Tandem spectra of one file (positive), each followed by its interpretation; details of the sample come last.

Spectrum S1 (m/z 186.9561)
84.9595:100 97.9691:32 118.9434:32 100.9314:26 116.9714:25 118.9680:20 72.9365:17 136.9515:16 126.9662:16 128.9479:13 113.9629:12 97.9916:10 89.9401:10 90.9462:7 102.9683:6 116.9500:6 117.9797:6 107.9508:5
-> Likely inorganic or metal-containing ion. Elutes at 12.4 min.

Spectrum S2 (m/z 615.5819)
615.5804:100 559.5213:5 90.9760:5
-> Likely inorganic or metal-containing ion. This scan alone may not settle the call. Elutes at 11.9 min.

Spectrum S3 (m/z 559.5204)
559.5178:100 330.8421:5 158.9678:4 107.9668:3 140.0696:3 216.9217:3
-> Likely inorganic or metal-containing ion. Elutes at 12.0 min.

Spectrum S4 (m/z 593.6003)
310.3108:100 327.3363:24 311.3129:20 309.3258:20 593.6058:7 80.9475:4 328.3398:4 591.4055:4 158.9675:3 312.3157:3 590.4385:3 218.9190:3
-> [M+H]+ of C38H76N2O2; probably CCCCCCCCCCCCCCCCCC(=O)NCCNC(=O)CCCCCCCCCCCCCCCCC or a near isomer. Class: Fatty Acyls. Elutes at 12.0 min.
Ranked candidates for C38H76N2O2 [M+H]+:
  CCCCCCCCCCCCCCCCCC(=O)NCCNC(=O)CCCCCCCCCCCCCCCCC, p=0.75
  none of these, p=0.25
Peak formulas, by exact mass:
  309.3258 = C20H41N2+
  310.3108 = C20H40NO+
  327.3363 = C20H43N2O+

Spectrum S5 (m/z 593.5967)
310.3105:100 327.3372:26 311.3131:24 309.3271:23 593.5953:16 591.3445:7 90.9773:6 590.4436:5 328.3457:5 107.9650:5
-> [M+H]+ of C38H76N2O2; probably CCCCCCCCCCCCCCCCCC(=O)NCCNC(=O)CCCCCCCCCCCCCCCCC or a near isomer. Class: Fatty Acyls. Elutes at 11.9 min.
Ranked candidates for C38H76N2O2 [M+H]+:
  CCCCCCCCCCCCCCCCCC(=O)NCCNC(=O)CCCCCCCCCCCCCCCCC, p=0.75
  none of these, p=0.25
Peak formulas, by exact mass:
  309.3271 = C20H41N2+
  310.3105 = C20H40NO+
  327.3372 = C20H43N2O+
  593.5953 = precursor

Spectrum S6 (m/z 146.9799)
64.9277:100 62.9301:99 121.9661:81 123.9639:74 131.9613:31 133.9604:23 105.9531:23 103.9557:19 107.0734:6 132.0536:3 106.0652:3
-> Likely inorganic or metal-containing ion. Elutes at 12.1 min.

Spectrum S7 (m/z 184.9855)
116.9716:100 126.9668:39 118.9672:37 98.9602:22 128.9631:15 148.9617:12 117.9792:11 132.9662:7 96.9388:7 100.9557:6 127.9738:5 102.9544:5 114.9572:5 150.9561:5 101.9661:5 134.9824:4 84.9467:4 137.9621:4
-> Likely inorganic or metal-containing ion. Elutes at 12.2 min.

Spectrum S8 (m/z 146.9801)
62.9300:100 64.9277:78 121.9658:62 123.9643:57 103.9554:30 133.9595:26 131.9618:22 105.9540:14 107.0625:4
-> Likely inorganic or metal-containing ion. Elutes at 12.1 min.

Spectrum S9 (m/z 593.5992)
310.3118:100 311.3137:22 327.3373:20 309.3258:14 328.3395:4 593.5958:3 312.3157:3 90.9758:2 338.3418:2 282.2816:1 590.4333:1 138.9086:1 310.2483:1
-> Ion formula C38H77N2O2+; adduct and structure open. Elutes at 12.0 min.

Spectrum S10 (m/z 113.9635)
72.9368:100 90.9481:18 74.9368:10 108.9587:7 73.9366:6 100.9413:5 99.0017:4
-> Likely inorganic or metal-containing ion. Elutes at 12.3 min.

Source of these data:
Source: Acinonyx jubatus
Instrument: maXis
Study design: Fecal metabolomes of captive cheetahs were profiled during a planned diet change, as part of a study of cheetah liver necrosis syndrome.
Treatment: diet transition phase 2
Extract: 50% methanol
Method: C18 UHPLC, maXis Q-TOF, positive mode
Material: feces
Title: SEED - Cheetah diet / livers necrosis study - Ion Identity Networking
Tags: cheetah, liver, diet, food, fecal
Repository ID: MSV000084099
